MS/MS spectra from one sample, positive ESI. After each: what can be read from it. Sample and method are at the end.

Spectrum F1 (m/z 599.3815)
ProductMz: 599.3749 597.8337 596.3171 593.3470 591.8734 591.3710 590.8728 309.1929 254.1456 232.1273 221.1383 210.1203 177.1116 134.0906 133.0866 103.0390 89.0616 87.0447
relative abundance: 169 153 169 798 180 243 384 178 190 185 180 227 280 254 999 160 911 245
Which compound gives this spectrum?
By mass alone: 103.0390 C4H7O3+, 87.0447 C4H7O2+. RT 3.7 min.

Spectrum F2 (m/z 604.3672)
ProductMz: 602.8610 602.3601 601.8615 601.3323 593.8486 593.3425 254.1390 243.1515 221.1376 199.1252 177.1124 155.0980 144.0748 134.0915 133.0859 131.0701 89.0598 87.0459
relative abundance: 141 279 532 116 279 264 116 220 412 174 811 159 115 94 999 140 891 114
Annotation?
Tentative composition C30H54NO11+. A better scan would help confirm this. RT 3.7 min.
Annotated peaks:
- 254.1390 = C13H20NO4+
- 221.1376 = C10H21O5+
- 131.0701 = C6H11O3+
- 89.0598 = C4H9O2+

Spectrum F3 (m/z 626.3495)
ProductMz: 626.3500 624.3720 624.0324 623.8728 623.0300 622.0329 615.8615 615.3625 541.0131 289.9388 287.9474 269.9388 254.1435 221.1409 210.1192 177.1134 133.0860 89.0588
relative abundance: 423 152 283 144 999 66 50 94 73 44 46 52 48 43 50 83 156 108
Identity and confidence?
Tentative composition C30H53NNaO11+. This ion alone may not settle the call. Much of the strong signal is not assigned to this ion. RT 3.7 min.

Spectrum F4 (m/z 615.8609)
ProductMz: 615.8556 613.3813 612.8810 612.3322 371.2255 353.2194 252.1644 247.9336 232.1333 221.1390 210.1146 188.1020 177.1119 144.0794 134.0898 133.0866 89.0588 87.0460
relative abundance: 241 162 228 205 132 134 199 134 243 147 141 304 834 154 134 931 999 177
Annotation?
By mass alone: 89.0588 C4H9O2+. RT 3.7 min.

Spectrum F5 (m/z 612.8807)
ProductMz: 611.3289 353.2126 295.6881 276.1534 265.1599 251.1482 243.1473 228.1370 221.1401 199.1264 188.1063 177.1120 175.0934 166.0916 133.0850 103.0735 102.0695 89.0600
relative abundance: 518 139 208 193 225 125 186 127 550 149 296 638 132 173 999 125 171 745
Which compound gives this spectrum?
By mass alone: 89.0600 C4H9O2+. RT 3.8 min.

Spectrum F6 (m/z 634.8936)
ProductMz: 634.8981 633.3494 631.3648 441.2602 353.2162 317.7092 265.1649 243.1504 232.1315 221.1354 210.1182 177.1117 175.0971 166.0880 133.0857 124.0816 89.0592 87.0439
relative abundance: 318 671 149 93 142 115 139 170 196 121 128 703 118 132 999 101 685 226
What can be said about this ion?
By mass alone: 89.0592 C4H9O2+, 87.0439 C4H7O2+. RT 3.8 min.

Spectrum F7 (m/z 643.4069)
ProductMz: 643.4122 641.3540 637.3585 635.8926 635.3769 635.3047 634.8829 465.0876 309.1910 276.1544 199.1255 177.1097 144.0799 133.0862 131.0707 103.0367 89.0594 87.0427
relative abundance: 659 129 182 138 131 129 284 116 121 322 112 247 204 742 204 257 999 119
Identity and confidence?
By mass alone: 144.0799 C10H10N+, 131.0707 C6H11O3+, 89.0594 C4H9O2+. RT 3.8 min.

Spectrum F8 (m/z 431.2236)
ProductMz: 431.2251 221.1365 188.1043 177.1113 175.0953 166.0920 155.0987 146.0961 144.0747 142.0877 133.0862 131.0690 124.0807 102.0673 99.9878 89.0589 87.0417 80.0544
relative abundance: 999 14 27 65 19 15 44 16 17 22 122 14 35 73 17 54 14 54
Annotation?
Tentative composition C19H36NaO9+. This ion alone may not settle the call. RT 3.8 min.
Annotated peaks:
- 431.2251 = precursor
- 221.1365 = C10H21O5+
- 175.0953 = C8H15O4+
- 131.0690 = C6H11O3+
- 89.0589 = C4H9O2+

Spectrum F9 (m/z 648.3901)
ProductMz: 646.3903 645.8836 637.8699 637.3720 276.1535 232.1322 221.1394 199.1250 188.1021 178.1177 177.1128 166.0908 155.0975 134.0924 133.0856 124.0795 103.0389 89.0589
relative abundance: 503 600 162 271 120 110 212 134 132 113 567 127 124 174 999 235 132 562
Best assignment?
By mass alone: 103.0389 C4H7O3+, 89.0589 C4H9O2+. RT 3.8 min.

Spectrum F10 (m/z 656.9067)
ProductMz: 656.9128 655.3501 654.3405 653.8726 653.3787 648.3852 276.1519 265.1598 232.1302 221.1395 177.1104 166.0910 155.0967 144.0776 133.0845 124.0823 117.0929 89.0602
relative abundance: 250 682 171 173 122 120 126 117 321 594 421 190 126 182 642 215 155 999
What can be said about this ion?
By mass alone: 89.0602 C4H9O2+. RT 3.8 min.

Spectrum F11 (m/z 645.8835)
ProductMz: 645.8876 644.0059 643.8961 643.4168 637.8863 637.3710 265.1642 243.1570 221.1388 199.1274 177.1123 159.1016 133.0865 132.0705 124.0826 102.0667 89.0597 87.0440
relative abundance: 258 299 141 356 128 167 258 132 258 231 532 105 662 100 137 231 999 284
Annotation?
By mass alone: 159.1016 C8H15O3+, 89.0597 C4H9O2+, 87.0440 C4H7O2+. RT 3.8 min.

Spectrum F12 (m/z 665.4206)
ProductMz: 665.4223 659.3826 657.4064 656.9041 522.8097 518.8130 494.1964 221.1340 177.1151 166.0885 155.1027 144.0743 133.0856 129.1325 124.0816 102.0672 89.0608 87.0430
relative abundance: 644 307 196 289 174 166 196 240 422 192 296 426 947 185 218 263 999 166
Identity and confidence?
Tentative composition C32H66KO11+. A better scan would help confirm this. RT 3.8 min.

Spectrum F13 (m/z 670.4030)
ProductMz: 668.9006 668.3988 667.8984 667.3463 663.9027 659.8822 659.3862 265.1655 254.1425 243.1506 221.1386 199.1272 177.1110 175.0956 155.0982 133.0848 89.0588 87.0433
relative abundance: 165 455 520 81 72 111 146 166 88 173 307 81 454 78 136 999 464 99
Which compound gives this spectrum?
Tentative composition C31H60NO14+. A better scan would help confirm this. RT 3.8 min.
Annotated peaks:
- 265.1655 = C12H25O6+
- 221.1386 = C10H21O5+
- 175.0956 = C8H15O4+
- 89.0588 = C4H9O2+
- 87.0433 = C4H7O2+

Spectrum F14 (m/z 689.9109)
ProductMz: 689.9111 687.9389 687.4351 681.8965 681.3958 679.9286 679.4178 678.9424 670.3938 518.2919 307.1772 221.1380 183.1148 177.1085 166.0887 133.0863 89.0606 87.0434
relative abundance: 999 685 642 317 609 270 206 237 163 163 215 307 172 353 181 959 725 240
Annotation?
By mass alone: 87.0434 C4H7O2+. RT 3.8 min.

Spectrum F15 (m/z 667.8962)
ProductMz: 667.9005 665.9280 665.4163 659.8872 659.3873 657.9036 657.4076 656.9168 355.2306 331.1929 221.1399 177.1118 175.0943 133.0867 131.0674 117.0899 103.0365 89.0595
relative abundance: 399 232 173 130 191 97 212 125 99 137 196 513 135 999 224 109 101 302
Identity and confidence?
By mass alone: 89.0595 C4H9O2+. RT 3.8 min.

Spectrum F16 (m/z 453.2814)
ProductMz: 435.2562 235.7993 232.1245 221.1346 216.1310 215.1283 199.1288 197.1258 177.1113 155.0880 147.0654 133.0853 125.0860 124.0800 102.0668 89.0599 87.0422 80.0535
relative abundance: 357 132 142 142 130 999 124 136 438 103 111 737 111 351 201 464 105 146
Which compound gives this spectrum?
By mass alone: 89.0599 C4H9O2+. RT 3.8 min.

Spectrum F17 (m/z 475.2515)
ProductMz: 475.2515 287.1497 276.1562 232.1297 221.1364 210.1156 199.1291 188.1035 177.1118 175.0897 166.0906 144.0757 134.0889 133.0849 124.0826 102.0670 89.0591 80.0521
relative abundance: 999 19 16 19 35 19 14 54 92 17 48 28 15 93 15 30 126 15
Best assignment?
By mass alone: 144.0757 C5H10N3O2+, 89.0591 C4H9O2+. RT 3.8 min.

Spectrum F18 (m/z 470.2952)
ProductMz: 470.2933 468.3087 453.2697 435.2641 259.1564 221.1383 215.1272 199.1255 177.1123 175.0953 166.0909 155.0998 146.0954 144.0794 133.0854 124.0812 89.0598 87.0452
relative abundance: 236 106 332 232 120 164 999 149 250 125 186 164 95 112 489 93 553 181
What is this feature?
Ion C21H44NO10+, likely [M+NH4]+ of C21H40O10; structure open. RT 3.8 min.
Ranked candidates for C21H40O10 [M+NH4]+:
- O=C(O)CCCCCCCC(=O)OCCOCCOCCOCCOCCOCCO (in silico) (17%)
- not listed (83%)
Annotated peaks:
- 470.2933 = precursor
- 453.2697 = C21H41O10+ (NH3 lost)
- 221.1383 = C10H21O5+
- 215.1272 = C11H19O4+
- 175.0953 = C8H15O4+
- 89.0598 = C4H9O2+

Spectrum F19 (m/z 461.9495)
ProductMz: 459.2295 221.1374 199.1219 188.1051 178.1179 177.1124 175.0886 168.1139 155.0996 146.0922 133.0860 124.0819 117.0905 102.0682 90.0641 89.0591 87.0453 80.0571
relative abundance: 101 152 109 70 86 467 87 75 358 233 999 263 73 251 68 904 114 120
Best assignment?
By mass alone: 89.0591 C4H9O2+. RT 3.8 min.

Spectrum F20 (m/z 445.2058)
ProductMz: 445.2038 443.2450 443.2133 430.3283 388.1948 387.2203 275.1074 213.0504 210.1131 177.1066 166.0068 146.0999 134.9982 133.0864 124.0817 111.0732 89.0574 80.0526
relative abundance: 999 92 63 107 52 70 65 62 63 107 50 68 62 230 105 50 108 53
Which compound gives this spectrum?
No confident match or formula. RT 3.8 min.

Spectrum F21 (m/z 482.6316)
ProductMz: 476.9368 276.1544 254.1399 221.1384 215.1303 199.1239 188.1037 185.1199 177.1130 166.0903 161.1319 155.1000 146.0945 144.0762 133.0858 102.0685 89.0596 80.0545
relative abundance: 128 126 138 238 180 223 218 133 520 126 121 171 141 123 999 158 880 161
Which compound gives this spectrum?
By mass alone: 161.1319 C12H17+, 89.0596 C4H9O2+. RT 3.9 min.

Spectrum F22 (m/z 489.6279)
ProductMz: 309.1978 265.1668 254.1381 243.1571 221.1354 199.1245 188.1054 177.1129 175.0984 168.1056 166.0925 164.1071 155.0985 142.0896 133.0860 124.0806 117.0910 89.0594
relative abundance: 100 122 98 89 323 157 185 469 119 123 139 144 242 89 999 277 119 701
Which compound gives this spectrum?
By mass alone: 164.1071 C10H14NO+, 117.0910 C6H13O2+, 89.0594 C4H9O2+. RT 3.9 min.

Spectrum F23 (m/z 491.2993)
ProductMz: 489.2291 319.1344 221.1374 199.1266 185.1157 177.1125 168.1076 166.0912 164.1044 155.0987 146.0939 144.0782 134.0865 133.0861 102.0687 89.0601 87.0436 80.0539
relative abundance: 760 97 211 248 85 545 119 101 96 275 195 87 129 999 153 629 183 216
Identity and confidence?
Tentative composition C28H43O7+. A better scan would help confirm this. RT 3.9 min.
Annotated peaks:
- 185.1157 = C10H17O3+
- 87.0436 = C4H7O2+

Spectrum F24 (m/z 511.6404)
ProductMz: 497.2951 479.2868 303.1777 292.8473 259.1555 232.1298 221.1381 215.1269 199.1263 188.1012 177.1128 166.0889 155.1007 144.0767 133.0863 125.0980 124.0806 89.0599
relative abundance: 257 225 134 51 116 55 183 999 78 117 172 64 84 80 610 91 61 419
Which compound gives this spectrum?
By mass alone: 89.0599 C4H9O2+. RT 3.9 min.

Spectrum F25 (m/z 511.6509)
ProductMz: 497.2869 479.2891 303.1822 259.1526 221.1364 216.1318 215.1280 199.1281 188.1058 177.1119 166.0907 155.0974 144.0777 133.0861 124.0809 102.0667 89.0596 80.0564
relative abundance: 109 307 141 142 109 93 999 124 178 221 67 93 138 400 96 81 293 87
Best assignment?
By mass alone: 89.0596 C4H9O2+. RT 3.9 min.

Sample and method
Organism: Homo sapiens
MS platform: maXis
Preparation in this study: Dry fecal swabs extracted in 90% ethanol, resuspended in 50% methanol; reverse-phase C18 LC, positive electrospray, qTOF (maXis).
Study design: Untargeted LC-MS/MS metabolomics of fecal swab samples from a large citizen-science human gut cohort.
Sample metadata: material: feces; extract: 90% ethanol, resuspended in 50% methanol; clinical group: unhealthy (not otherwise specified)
Data set: AmericanGut3K dataset
Tags: Fecal
